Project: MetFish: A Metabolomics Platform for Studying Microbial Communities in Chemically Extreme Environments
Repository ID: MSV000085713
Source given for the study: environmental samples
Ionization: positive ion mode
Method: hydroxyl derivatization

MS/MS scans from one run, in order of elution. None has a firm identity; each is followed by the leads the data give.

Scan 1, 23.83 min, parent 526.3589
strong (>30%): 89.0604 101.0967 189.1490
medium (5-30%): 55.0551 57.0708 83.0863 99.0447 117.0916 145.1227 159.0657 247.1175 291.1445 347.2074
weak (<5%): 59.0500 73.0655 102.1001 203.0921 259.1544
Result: Tentatively bis[2-[2-(2-butoxyethoxy)ethoxy]ethyl] pentanedioate, CCCCOCCOCCOCCOC(=O)CCCC(=O)OCCOCCOCCOCCCC or a related isomer (C25H48O10, [M+NH4]+). Estimated probability 0.50.
Structure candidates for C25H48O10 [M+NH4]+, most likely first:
bis[2-[2-(2-butoxyethoxy)ethoxy]ethyl] pentanedioate, CCCCOCCOCCOCCOC(=O)CCCC(=O)OCCOCCOCCOCCCC, p=20%
CCCCOCCOCCOCCOC(=O)CCC(CCOCCOCCOCCCC)C(=O)O, p=3%
other, p=77%
Peak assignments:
259.1544 C13H23O5+
189.1490 C10H21O3+
159.0657 C7H11O4+
145.1227 C8H17O2+
117.0916 C6H13O2+
101.0967 C6H13O+
99.0447 C5H7O2+
89.0604 C4H9O2+
83.0863 C6H11+
73.0655 C4H9O+
59.0500 C3H7O+
57.0708 C4H9+
55.0551 C4H7+

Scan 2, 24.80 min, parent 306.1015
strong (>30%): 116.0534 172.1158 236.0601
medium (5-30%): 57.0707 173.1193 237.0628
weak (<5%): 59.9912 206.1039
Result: Low-mass fragments fit 57.0707 C4H9+. Candidate ion formulas, none certain: C12H20NO6S+, score 0.42.

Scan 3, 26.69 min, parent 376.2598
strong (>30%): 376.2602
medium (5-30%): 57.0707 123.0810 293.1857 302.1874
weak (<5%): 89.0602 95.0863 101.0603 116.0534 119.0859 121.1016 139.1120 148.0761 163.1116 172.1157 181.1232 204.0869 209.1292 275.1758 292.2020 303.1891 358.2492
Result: Tentatively CC(C)(C)C(=O)Nc1cc(NC(=O)C(C)(C)C)cc(NC(=O)C(C)(C)C)c1 or a related isomer (C21H33N3O3, [M+H]+). Estimated probability 0.52.
Structure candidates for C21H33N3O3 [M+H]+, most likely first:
CC(C)(C)C(=O)Nc1cc(NC(=O)C(C)(C)C)cc(NC(=O)C(C)(C)C)c1, p=31%
CC(C)(C)C(=O)Nc1cccc(NC(=O)C(C)(C)C)c1NC(=O)C(C)(C)C, p=4%
CC(C)CC(=O)Nc1cc(NC(=O)C(C)(C)C)cc(NC(=O)C(C)(C)C)c1, p=4%
N-[3,5-bis(2-methylbutanoylamino)phenyl]-2-methylbutanamide, CCC(C)C(=O)Nc1cc(NC(=O)C(C)CC)cc(NC(=O)C(C)CC)c1, p=3%
CC(C)(C)C(=O)Nc1ccc(NC(=O)C(C)(C)C)c(NC(=O)C(C)(C)C)c1, p=3%
other, p=55%
Peak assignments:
376.2602 C21H34N3O3+ (precursor)
358.2492 C21H32N3O2+
302.1874 C17H24N3O2+
275.1758 C16H23N2O2+
209.1292 C11H17N2O2+
148.0761 C9H10NO+
139.1120 C9H15O+
123.0810 C8H11O+
121.1016 C9H13+
119.0859 C9H11+
101.0603 C5H9O2+
57.0707 C4H9+
